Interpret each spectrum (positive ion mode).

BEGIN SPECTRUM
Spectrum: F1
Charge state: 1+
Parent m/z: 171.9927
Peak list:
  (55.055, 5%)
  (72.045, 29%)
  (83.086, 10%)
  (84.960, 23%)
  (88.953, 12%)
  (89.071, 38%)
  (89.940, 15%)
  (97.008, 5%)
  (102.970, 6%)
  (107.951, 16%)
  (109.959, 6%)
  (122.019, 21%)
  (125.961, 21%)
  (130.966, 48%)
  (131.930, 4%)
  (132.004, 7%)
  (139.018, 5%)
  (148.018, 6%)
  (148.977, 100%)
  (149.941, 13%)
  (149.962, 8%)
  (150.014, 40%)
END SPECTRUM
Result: Probably not a sample metabolite as such: iron adduct ion, FeC4H8N2O2+. This scan alone may not settle the call. RT 8.5 min.

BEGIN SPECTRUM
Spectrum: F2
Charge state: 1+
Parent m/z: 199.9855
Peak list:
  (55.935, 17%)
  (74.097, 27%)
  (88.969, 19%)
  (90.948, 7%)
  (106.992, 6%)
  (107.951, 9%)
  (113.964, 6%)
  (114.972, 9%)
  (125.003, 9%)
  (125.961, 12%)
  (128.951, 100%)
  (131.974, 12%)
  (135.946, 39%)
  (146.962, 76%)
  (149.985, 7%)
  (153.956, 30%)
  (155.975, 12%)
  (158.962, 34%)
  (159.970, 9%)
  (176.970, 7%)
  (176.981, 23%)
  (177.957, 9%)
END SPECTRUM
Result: Likely inorganic or metal-containing ion. RT 8.5 min.

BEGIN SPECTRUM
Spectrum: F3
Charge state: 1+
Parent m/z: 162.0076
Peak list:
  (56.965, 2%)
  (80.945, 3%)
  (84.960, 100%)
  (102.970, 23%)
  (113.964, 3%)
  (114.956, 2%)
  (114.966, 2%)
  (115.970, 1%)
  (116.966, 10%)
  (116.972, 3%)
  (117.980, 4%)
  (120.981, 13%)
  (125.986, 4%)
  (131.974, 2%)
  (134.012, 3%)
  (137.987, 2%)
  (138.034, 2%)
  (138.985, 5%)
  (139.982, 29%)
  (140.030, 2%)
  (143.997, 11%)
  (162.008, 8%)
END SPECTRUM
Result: Likely inorganic or metal-containing ion. RT 8.5 min.

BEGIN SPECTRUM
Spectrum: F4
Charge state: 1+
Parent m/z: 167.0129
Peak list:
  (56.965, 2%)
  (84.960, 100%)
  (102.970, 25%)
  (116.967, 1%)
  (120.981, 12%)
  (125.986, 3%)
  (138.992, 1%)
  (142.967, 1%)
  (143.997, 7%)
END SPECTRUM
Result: Likely inorganic or metal-containing ion. RT 8.5 min.

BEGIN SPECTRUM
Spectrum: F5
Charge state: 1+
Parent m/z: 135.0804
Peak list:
  (55.019, 4%)
  (62.982, 2%)
  (72.045, 4%)
  (74.024, 2%)
  (74.060, 4%)
  (79.055, 18%) = C6H7+ loss of C3H4O
  (88.040, 85%)
  (88.076, 3%)
  (89.043, 5%)
  (90.055, 19%)
  (91.054, 22%) = C7H7+ loss of C2H4O
  (93.045, 18%)
  (93.070, 11%) = C7H9+ loss of C2H2O
  (94.053, 14%)
  (105.070, 13%) = C8H9+ loss of CH2O
  (107.049, 9%) = C7H7O+ loss of C2H4
  (107.086, 100%) = C8H11+ loss of CO
  (108.089, 4%)
  (109.065, 3%)
  (118.050, 4%)
  (126.955, 2%)
  (135.080, 34%) = C9H11O+ (precursor)
END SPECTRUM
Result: Composition C9H11O+; not identified further. This scan alone may not settle the call. RT 8.5 min.

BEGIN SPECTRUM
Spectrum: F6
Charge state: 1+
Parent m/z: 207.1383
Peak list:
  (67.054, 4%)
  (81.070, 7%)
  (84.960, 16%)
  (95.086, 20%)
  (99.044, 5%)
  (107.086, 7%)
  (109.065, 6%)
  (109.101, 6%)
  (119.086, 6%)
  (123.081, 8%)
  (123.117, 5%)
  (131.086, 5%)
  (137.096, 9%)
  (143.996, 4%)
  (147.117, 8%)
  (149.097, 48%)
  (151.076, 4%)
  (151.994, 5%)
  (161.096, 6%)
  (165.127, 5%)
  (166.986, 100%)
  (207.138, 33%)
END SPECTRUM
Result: Likely formula C13H18O2 ([M+H]+, ion C13H19O2+). RT 8.5 min.

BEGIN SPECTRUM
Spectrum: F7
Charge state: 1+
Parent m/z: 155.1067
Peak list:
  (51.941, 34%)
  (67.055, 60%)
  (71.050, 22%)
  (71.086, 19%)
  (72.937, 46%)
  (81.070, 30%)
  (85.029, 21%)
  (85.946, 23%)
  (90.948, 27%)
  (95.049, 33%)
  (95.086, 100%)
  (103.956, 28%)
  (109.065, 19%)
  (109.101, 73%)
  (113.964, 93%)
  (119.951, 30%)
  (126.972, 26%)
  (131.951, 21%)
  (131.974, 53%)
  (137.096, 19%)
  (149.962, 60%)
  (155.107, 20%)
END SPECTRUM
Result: Composition C9H15O2+; not identified further. This scan alone may not settle the call. Much of the strong signal is not assigned to this ion. RT 8.5 min.

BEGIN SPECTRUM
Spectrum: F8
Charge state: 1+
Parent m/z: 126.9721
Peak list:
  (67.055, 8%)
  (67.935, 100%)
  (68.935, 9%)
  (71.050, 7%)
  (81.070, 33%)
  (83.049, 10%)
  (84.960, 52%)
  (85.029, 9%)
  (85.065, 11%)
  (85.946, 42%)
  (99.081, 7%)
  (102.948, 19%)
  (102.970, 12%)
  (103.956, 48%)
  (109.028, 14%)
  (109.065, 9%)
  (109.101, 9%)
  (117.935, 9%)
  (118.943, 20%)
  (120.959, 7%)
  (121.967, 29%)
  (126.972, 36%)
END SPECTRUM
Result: Probably not a sample metabolite as such: chromium adduct ion, CrC2H5NO2+. RT 8.5 min.

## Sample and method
Source: Homo sapiens
MS platform: Q Exactive
Method: C18 positive ESI, Q Exactive
Material: arm skin
Clinical group: healthy
Extract: ethanol-water (9:1)
Study: Amerindians UrbanizationGradient
